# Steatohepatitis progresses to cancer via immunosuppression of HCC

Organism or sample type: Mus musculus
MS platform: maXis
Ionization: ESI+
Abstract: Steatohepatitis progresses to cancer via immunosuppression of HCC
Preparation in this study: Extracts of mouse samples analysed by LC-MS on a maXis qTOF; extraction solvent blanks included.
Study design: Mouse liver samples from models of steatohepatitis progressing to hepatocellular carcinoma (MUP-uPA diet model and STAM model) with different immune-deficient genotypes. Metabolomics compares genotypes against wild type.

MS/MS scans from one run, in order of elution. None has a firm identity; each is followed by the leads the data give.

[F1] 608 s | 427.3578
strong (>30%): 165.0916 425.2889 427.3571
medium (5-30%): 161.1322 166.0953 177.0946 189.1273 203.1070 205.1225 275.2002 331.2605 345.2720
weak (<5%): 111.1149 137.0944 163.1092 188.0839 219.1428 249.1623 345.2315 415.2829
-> Ion C29H47O2+, likely [M+H]+ of C29H46O2; structure open. This scan alone may not settle the call. Confidence 0.85.
Assigned peaks: m/z 427.3571 precursor; m/z 275.2002 C18H27O2+; m/z 205.1225 C13H17O2+; m/z 203.1070 C13H15O2+; m/z 189.1273 C13H17O+; m/z 165.0916 C10H13O2+; m/z 161.1322 C12H17+
Ranked candidates for C29H46O2 [M+H]+: CC(C)=CCCC(C)=CCCC(C)CCCC1(C)CCc2c(C)c(O)c(C)c(C)c2O1: 0.31; Cc1c(C)c2c(c(C)c1O)CCC(C)(CCCC(C)CC=CC(C)C=CCC(C)C)O2: 0.08; C=CC(C(C)CCC=C(C)CCCC(C)C)C1(C)CCc2c(C)c(O)c(C)c(C)c2O1: 0.06; something else: 0.55

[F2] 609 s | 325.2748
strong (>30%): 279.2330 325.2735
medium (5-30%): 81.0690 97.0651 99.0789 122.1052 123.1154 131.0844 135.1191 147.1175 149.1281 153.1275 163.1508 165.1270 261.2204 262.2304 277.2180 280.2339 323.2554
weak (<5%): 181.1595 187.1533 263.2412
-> The ion is C20H37O3+. This scan alone may not settle the call.

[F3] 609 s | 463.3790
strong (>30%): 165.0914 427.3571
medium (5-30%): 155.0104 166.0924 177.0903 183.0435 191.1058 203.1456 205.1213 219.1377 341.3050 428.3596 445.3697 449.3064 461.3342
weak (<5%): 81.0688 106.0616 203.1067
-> [M+H]+ of C29H50O4; a weak lead is Cc1c(C)c2c(c(C)c1O)CCC(C)(CCCC(C)CCCC(C)(O)CCCC(C)(C)O)O2 or something close to it. Confidence 0.51.
Assigned peaks: m/z 427.3571 C29H47O2+ loss of 2 H2O; m/z 341.3050 C21H41O3+; m/z 219.1377 C14H19O2+; m/z 205.1213 C13H17O2+; m/z 203.1067 C13H15O2+; m/z 191.1058 C12H15O2+; m/z 177.0903 C11H13O2+; m/z 165.0914 C10H13O2+; m/z 81.0688 C6H9+
Ranked candidates for C29H50O4 [M+H]+: Cc1c(C)c2c(c(C)c1O)CCC(C)(CCCC(C)CCCC(C)(O)CCCC(C)(C)O)O2: 0.37; CC1=C(C)C(=O)C(CCC(C)(O)CCCC(C)CCCC(C)CCCC(C)(C)O)=C(C)C1=O: 0.10; Cc1c(C)c2c(c(C)c1O)CCC(C)(CCCC(C)CC(O)CC(C)CCCC(C)(C)O)O2: 0.09; Cc1c(C)c2c(c(C)c1O)CC(O)C(C)(CCCC(C)CCCC(C)CCCC(C)CO)O2 (in silico): 0.04; something else: 0.40

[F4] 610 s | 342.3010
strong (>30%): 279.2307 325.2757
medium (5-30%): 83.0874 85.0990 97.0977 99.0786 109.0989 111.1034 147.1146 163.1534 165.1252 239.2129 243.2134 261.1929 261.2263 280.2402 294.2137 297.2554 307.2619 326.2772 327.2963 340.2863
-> The ion is C20H40NO3+. This scan alone may not settle the call.

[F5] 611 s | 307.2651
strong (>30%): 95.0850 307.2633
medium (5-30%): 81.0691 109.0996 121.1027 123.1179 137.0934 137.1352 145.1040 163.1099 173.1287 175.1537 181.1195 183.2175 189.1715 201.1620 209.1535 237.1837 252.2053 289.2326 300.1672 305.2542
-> Tentative composition C20H35O2+.

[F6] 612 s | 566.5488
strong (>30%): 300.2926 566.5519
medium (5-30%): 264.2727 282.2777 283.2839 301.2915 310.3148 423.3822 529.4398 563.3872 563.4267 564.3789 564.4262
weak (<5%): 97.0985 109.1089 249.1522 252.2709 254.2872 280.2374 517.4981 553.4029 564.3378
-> The ion is C36H72NO3+. This scan alone may not settle the call.

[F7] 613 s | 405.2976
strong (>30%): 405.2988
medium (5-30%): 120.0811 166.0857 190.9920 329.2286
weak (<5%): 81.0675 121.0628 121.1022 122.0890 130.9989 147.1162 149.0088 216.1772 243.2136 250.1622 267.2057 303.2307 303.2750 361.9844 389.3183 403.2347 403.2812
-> Low-mass fragments fit 147.1162 C11H15+, 120.0811 C8H10N+. No formula scored well. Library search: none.

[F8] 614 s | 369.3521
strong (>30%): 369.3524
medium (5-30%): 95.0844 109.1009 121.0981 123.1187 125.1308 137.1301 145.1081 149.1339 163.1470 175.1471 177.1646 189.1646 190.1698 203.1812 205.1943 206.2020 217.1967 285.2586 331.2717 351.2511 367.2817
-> The ion is C27H45+. This scan alone may not settle the call.

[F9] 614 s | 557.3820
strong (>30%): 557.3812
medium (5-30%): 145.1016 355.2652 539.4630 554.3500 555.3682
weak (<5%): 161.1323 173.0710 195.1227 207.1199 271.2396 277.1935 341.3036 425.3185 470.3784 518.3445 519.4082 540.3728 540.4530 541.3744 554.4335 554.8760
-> Low-mass fragments fit 161.1323 C12H17+, 145.1016 C11H13+. No formula scored well. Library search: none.

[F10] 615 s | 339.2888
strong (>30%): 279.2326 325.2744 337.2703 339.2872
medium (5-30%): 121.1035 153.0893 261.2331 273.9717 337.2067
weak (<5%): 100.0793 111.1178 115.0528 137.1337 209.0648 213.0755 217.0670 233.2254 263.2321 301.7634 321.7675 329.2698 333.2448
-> Tentative composition C21H39O3+. This scan alone may not settle the call.

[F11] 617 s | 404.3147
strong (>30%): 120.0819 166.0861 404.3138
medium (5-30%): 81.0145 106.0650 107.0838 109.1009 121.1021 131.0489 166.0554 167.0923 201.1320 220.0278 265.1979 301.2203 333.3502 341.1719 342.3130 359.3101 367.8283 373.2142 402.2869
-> Tentative composition C25H42NO3+. This scan alone may not settle the call.

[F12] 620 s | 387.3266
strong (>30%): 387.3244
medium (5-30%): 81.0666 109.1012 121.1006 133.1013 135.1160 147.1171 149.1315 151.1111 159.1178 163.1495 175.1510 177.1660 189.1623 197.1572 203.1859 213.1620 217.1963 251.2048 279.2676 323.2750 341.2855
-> Probably FA 24:5 ethyl ester, C26H42O2, as [M+H]+.

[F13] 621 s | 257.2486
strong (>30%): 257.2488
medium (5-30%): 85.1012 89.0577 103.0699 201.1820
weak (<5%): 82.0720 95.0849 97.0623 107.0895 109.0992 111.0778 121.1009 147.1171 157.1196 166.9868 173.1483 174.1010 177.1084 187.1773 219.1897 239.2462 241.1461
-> Low-mass fragments fit 85.1012 C6H13+. No formula scored well. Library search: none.

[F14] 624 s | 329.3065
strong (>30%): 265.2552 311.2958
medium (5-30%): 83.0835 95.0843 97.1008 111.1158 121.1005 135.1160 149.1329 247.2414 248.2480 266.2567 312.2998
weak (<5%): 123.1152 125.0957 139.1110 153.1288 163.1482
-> The ion is C20H41O3+. This scan alone may not settle the call.

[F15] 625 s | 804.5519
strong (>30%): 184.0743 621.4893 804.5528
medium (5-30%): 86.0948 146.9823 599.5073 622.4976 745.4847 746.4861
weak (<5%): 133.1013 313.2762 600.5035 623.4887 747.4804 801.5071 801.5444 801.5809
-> Ion C46H79NO8P+, likely [M+H]+ of C46H78NO8P; structure open. This scan alone may not settle the call. Confidence 0.81.
Assigned peaks: m/z 804.5528 precursor; m/z 746.4861 C43H71O8P+•; m/z 599.5073 C42H65NO+•; m/z 313.2762 C22H35N+•; m/z 184.0743 C12H10NO+; m/z 133.1013 C10H13+

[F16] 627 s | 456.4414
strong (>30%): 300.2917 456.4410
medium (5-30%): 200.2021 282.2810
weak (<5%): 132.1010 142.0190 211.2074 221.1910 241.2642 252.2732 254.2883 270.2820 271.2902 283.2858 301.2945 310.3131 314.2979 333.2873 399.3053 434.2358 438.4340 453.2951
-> Tentative composition C28H58NO3+. This scan alone may not settle the call.

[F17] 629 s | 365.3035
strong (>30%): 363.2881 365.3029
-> The ion is C21H42NaO3+. This ion alone may not settle the call.

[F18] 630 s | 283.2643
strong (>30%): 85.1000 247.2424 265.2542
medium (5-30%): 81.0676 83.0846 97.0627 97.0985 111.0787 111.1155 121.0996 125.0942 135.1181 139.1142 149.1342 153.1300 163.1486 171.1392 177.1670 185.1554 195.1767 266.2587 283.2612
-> The ion is C18H35O2+. This scan alone may not settle the call.

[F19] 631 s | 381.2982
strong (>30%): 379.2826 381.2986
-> The ion is C21H42NaO4+. This ion alone may not settle the call.

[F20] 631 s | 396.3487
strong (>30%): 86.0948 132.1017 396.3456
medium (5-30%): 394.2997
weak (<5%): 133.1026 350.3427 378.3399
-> A weak lead: FA 18:1 amide of leucine, C24H45NO3, [M+H]+. This scan alone may not settle the call. Confidence 0.69.
Assigned peaks: m/z 396.3456 precursor; m/z 350.3427 C23H44NO+ loss of CH2O2; m/z 132.1017 C6H14NO2+

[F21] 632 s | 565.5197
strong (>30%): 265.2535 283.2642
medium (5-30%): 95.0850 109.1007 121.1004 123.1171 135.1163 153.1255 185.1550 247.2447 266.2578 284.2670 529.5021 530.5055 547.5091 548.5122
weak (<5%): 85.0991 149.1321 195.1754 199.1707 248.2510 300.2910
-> The ion is C36H69O4+. This scan alone may not settle the call.

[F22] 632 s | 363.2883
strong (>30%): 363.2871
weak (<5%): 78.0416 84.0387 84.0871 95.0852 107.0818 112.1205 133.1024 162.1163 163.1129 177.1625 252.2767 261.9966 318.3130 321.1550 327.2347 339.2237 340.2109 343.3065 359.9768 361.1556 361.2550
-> Tentative composition C21H40NaO3+. This ion alone may not settle the call.
